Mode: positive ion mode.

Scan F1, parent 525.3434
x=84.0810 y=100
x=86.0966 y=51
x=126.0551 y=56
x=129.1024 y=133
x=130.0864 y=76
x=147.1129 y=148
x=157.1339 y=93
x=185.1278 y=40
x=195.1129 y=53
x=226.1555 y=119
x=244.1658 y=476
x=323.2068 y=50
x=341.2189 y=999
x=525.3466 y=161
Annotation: By mass alone: 157.1339 C8H17N2O+, 147.1129 C6H15N2O2+, 130.0864 C6H12NO2+, 129.1024 C6H13N2O+, 126.0551 C6H8NO2+, 86.0966 C5H12N+, 84.0810 C5H10N+. Tentative formulas, best first: C30H45N4O4+, score 0.22. Eluted at 1.6 min.

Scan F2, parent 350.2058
x=86.0966 y=20 <C5H12N+>
x=116.0708 y=13
x=138.0527 y=322 <C5H9NNaO2+>
x=140.0683 y=32 <C5H11NNaO2+>
x=154.0840 y=31 <C6H13NNaO2+>
x=164.0684 y=27 <C7H11NNaO2+>
x=251.1372 y=13
x=253.1526 y=432 <C11H22N2NaO3+ (loss of C5H7NO)>
x=350.2057 y=999 <precursor>
Annotation: C16H29N3NaO4+; most likely C16H29N3O4 as [M+Na]+. No structure assigned. Class: Carboxylic acids and derivatives. Eluted at 1.6 min.
Possible structures for C16H29N3O4 [M+Na]+ (probability): 22% Val-Leu-Pro, CC(C)CC(NC(=O)C(N)C(C)C)C(=O)N1CCCC1C(=O)O; 14% Val-Ile-Pro, CCC(C)C(NC(=O)C(N)C(C)C)C(=O)N1CCCC1C(=O)O; 64% other

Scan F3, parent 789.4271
x=110.0714 y=787 <C5H8N3+>
x=126.0550 y=59 <C6H8NO2+>
x=155.0929 y=541 <C6H11N4O+>
x=183.1494 y=69 <C10H19N2O+>
x=211.1451 y=52 <C11H19N2O2+>
x=217.1187 y=466 <C9H17N2O4+>
x=221.1036 y=88 <C10H13N4O2+>
x=248.1151 y=125 <C11H14N5O2+>
x=249.0985 y=435 <C11H13N4O3+>
x=266.1249 y=630 <C11H16N5O3+>
x=314.1710 y=999 <C14H24N3O5+>
x=476.2624 y=229
x=524.3087 y=178
x=789.4280 y=296 <precursor>
Annotation: Ion formula probably C36H57N10O10+. Eluted at 1.7 min.
Possible structures for C36H56N10O10 [M+H]+ (probability): 8% CC(C)CC(NC(=O)C1CCCN1C(=O)C(CCC(N)=O)NC(=O)C(N)Cc1cnc[nH]1)C(=O)N1CCCC1C(=O)N1CCCC1C(=O)NC(C(=O)O)C(C)O (in silico); 3% CCC(C)C(NC(=O)C1CCCN1C(=O)C(CCC(N)=O)NC(=O)C(N)Cc1cnc[nH]1)C(=O)N1CCCC1C(=O)N1CCCC1C(=O)NC(C(=O)O)C(C)O (in silico); 89% other

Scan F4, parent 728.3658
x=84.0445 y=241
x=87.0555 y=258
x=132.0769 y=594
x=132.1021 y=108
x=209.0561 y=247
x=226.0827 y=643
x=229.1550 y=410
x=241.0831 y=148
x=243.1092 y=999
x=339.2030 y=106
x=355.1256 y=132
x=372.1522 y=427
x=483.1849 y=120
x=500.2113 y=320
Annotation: By mass alone: 132.1021 C6H14NO2+, 87.0555 C3H7N2O+, 84.0445 C4H6NO+. Possible markers: 84.0445 (glutamate or glutamine fragment). Eluted at 1.7 min.

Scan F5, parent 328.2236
x=86.0966 y=562 <C5H12N+>
x=116.0707 y=999 <C5H10NO2+>
x=185.1651 y=693 <C10H21N2O+>
x=213.1601 y=248 <C11H21N2O2+>
x=229.1550 y=29
Annotation: [M+H]+ of C16H29N3O4; a weak lead is Ile-Val-Pro, CCC(C)C(N)C(=O)NC(C(=O)N1CCCC1C(=O)O)C(C)C or something close to it. Class: Carboxylic acids and derivatives. Eluted at 1.7 min.
Possible structures for C16H29N3O4 [M+H]+ (probability): 29% Val-Leu-Pro, CC(C)CC(NC(=O)C(N)C(C)C)C(=O)N1CCCC1C(=O)O; 14% Val-Ile-Pro, CCC(C)C(NC(=O)C(N)C(C)C)C(=O)N1CCCC1C(=O)O; 6% Ile-Val-Pro, CCC(C)C(N)C(=O)NC(C(=O)N1CCCC1C(=O)O)C(C)C; 5% Leu-Val-Pro, CC(C)CC(N)C(=O)NC(C(=O)N1CCCC1C(=O)O)C(C)C; 46% other

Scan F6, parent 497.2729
x=86.0966 y=68 <C5H12N+>
x=116.0706 y=15
x=127.0867 y=234 <C6H11N2O+>
x=133.0609 y=75 <C4H9N2O3+>
x=155.0817 y=266 <C7H11N2O2+>
x=183.1492 y=12
x=213.0873 y=130 <C9H13N2O4+>
x=230.1140 y=999 <C9H16N3O4+>
x=240.1706 y=23
x=250.1555 y=24
x=268.1658 y=27
x=343.1989 y=10
x=497.2760 y=30 <precursor>
Annotation: [M+H]+ of C22H36N6O7; a weak lead is CCC(C)C(NC(=O)C1CCCN1C(=O)CN)C(=O)N1CCCC1C(=O)NC(CC(N)=O)C(=O)O or something close to it. Class: Polypeptides. Eluted at 1.6 min.
Possible structures for C22H36N6O7 [M+H]+ (probability): 30% CCC(C)C(NC(=O)C1CCCN1C(=O)CN)C(=O)N1CCCC1C(=O)NC(CC(N)=O)C(=O)O; 10% CC(C)CC(NC(=O)C1CCCN1C(=O)CN)C(=O)N1CCCC1C(=O)NC(CC(N)=O)C(=O)O (in silico); 60% other

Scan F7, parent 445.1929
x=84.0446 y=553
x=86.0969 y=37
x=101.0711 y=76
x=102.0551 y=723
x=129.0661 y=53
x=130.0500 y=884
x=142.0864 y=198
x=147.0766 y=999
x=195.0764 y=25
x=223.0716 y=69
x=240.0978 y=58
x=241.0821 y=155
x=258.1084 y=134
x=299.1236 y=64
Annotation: Likely magnesium adduct ion: MgC16H36NO9Cl+. Eluted at 1.6 min.

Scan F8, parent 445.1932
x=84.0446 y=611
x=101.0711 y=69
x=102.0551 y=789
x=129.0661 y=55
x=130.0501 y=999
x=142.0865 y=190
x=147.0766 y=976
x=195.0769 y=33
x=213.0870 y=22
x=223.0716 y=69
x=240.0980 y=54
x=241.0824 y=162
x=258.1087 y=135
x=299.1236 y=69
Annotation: Likely magnesium adduct ion: MgC16H36NO9Cl+. Eluted at 1.7 min.

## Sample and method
Listed for the study as a whole: Pseudomonas, Bacillus
Acquired on: Q Exactive
Preparation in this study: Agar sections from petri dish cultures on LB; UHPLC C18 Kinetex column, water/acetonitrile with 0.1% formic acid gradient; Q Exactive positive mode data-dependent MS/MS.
Time: 48 h
Medium: LB agar
Study: Pseud Bac timecourse 2
